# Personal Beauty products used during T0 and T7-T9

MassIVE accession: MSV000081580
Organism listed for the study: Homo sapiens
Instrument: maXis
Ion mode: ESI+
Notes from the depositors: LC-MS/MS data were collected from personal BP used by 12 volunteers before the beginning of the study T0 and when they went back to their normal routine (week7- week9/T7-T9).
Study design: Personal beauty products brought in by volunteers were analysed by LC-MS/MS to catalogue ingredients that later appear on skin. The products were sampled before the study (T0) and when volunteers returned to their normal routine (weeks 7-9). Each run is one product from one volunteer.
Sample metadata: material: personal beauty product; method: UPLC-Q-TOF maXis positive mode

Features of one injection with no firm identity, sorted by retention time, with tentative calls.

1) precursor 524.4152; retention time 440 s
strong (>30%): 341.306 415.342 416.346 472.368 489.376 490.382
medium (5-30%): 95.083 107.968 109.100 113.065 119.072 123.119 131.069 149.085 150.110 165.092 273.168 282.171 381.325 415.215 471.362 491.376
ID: Best ion formula, uncertain: C27H58NO8+.

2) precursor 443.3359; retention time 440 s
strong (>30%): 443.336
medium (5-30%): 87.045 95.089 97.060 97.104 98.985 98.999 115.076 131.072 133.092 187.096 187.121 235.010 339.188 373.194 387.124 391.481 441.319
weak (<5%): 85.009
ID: Best ion formula, uncertain: C23H48NaO6+. Another ion of the same compound would help confirm this.

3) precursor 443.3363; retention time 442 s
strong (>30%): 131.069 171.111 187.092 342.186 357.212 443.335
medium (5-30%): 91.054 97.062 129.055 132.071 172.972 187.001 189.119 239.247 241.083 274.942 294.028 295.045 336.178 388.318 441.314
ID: Best ion formula, uncertain: C23H48NaO6+. Another ion of the same compound would help confirm this.

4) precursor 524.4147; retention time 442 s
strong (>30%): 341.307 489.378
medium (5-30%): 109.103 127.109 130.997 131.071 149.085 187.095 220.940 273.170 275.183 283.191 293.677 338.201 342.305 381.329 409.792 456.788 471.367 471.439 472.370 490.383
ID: Best ion formula, uncertain: C27H58NO8+. Another ion of the same compound would help confirm this.

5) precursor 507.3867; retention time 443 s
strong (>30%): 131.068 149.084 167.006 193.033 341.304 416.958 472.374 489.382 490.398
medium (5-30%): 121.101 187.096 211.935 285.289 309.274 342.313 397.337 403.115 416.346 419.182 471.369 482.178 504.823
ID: The ion is C27H55O8+. A better scan would help confirm this. Some main peaks are unassigned, so the spectrum may be mixed.

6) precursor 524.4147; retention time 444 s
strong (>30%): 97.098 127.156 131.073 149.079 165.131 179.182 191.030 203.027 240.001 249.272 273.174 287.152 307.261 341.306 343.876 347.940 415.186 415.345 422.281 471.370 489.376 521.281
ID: Best ion formula, uncertain: C27H58NO8+. Some main peaks are unassigned, so the spectrum may be mixed.

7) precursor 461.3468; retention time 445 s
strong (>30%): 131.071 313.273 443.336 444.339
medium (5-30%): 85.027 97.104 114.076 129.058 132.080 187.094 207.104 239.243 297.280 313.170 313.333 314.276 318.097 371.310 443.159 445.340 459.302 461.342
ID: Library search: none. Formula: undetermined. Neutral losses: H2O to 443.336.

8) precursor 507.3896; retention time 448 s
strong (>30%): 341.306 [C21H41O3+] 489.378 [C27H53O7+ (H2O lost)]
medium (5-30%): 131.070 [C6H11O3+] 149.080 [C6H13O4+] 267.267 [C18H35O+] 342.310 415.342 [C24H47O5+ (C3H8O3 lost)] 416.346 471.368 [C27H51O6+ (2 H2O lost)] 472.368 490.383
weak (<5%): 95.086 97.101 101.059 [C5H9O2+] 109.101 119.070 187.098 205.110 223.119 268.273 473.369 507.385 [C27H55O8+ precursor]
ID: Tentatively CCCCCCCCCCCCCCCCCC(=O)OCC(O)COCC(O)COCC(O)CO or a related isomer (C27H54O8, [M+H]+). Likely class: Glycerolipids.
Candidates for C27H54O8 [M+H]+, with the chance of each: 34% CCCCCCCCCCCCCCCCCC(=O)OCC(O)COCC(O)COCC(O)CO; 5% CC(C)CCCCCCCCCCCCCCC(=O)OCC(O)COCC(O)COCC(O)CO; 61% not listed

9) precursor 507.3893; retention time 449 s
strong (>30%): 341.306 [C21H41O3+] 342.309 471.367 [C27H51O6+ (2 H2O lost)] 489.378 [C27H53O7+ (H2O lost)]
medium (5-30%): 97.101 [C7H13+] 109.100 [C8H13+] 123.114 129.056 131.071 [C6H11O3+] 149.081 [C6H13O4+] 187.094 223.118 [C9H19O6+] 267.267 [C18H35O+] 397.331 [C24H45O4+] 415.340 [C24H47O5+ (C3H8O3 lost)] 416.344 472.368 490.385 491.385
weak (<5%): 95.085 [C7H11+] 205.107 [C9H17O5+] 343.308
ID: Tentatively CCCCCCCCCCCCCCCCCC(=O)OCC(O)COCC(O)COCC(O)CO or a related isomer (C27H54O8, [M+H]+). Likely class: Glycerolipids.
Candidates for C27H54O8 [M+H]+, with the chance of each: 34% CCCCCCCCCCCCCCCCCC(=O)OCC(O)COCC(O)COCC(O)CO; 5% CC(C)CCCCCCCCCCCCCCC(=O)OCC(O)COCC(O)COCC(O)CO; 61% not listed

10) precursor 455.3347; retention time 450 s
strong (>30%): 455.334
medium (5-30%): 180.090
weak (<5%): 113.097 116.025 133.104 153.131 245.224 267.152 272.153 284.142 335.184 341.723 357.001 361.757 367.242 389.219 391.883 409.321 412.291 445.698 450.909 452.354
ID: The ion is C24H48NaO6+. Another ion of the same compound would help confirm this.

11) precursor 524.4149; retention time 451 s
strong (>30%): 341.306 471.369 [C27H51O6+ (2 H2O + NH3 lost)] 489.378 [C27H53O7+ (H2O + NH3 lost)]
medium (5-30%): 101.058 [C5H9O2+] 131.071 [C6H11O3+] 149.080 [C6H13O4+] 273.168 [C14H25O5+] 285.283 342.307 443.347 490.382 491.390
weak (<5%): 95.084 [C7H11+] 123.120 129.057 131.002 188.095 205.043 205.103 279.081 415.343 472.374
ID: Best ion formula, uncertain: C27H58NO8+.
Candidates for C27H54O8 [M+NH4]+, with the chance of each: 38% CCCCCCCCCCCCCCCCCC(=O)OCC(O)COCC(O)COCC(O)CO; 62% not listed

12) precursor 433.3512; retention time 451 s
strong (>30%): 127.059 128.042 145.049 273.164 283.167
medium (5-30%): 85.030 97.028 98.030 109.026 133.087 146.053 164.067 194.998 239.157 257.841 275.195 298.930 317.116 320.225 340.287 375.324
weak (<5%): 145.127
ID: The ion is C24H49O6+. A better scan would help confirm this. Some main peaks are unassigned, so the spectrum may be mixed.

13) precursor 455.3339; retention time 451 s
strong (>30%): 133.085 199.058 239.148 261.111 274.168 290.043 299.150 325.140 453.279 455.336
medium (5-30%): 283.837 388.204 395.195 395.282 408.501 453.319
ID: The ion is C24H48NaO6+. Another ion of the same compound would help confirm this. Some main peaks are unassigned, so the spectrum may be mixed.

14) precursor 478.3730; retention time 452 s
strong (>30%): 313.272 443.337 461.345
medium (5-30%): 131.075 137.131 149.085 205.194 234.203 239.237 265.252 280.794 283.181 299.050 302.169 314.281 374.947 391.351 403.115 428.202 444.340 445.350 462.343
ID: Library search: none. Ranked ion formulas (unconfirmed): C25H52NO7+, score 0.65. Top candidate: [M+NH4]+ of C25H48O7. If C25H52NO7+: peaks explained: 462.343 C24H48NO7+, 461.345 C25H49O7+, 443.337 C25H47O6+, 313.272 C19H37O3+, 239.237 C16H31O+, 205.194 C15H25+, 137.131 C10H17+. Neutral losses: NH3 to 461.345, H2O + NH3 to 443.337.

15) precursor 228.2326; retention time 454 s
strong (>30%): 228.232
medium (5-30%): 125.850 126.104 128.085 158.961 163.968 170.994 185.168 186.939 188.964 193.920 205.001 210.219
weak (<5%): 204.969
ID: Best ion formula, uncertain: C14H30NO+. A better scan would help confirm this.

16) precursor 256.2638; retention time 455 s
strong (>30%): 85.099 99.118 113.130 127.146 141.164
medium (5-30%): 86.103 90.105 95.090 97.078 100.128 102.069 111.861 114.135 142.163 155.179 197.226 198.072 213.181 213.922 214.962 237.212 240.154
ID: Best ion formula, uncertain: C16H34NO+. A better scan would help confirm this. Some main peaks are unassigned, so the spectrum may be mixed.

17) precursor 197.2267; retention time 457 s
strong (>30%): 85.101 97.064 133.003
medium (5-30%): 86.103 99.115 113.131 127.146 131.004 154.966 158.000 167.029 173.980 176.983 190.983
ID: Best ion formula, uncertain: C14H29+. Some main peaks are unassigned, so the spectrum may be mixed.

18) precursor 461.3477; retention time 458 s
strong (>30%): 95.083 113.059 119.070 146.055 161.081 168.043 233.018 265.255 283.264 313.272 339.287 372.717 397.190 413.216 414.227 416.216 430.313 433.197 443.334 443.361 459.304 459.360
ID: Best ion formula, uncertain: C25H49O7+. Some main peaks are unassigned, so the spectrum may be mixed.

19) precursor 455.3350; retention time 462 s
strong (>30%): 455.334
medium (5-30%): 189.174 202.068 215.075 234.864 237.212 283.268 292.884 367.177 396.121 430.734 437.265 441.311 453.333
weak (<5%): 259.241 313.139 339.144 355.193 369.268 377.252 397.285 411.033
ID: The ion is C24H48NaO6+. Another ion of the same compound would help confirm this.

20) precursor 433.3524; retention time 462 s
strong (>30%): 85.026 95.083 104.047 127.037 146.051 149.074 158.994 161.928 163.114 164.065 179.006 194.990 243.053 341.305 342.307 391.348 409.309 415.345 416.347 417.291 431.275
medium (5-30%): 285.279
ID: Best ion formula, uncertain: C24H49O6+. Some main peaks are unassigned, so the spectrum may be mixed.

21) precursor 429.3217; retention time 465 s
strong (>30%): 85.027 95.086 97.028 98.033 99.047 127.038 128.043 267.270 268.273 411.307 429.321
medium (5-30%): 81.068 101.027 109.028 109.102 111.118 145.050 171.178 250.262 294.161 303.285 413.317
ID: Best ion formula, uncertain: C24H45O6+.

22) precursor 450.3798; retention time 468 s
strong (>30%): 341.304 [C21H41O3+] 415.343 [C24H47O5+ (H2O + NH3 lost)] 416.346
medium (5-30%): 109.101 [C8H13+] 131.070 [C6H11O3+] 342.309
weak (<5%): 85.099 95.085 [C7H11+] 101.059 109.118 119.066 137.131 167.098 267.264 285.281 [C18H37O2+] 309.293 319.197 343.313 417.341 433.354 [C24H49O6+ (NH3 lost)] 435.347 448.281
ID: Tentatively 3-(2,3-Dihydroxypropoxy)-2-hydroxypropyl stearate, CCCCCCCCCCCCCCCCCC(=O)OCC(O)COCC(O)CO or a related isomer (C24H48O6, [M+NH4]+). Likely class: Glycerolipids.
Candidates for C24H48O6 [M+NH4]+, with the chance of each: 59% 3-(2,3-Dihydroxypropoxy)-2-hydroxypropyl stearate, CCCCCCCCCCCCCCCCCC(=O)OCC(O)COCC(O)CO; 9% CC(C)CCCCCCCCCCCCCCC(=O)OCC(O)COCC(O)CO; 4% CCCCCCCCCCCCCCCCCC(=O)OC(CO)COCC(O)CO; 4% [2-(2,3-dihydroxypropoxy)-3-hydroxypropyl] octadecanoate, CCCCCCCCCCCCCCCCCC(=O)OCC(CO)OCC(O)CO; 24% not listed
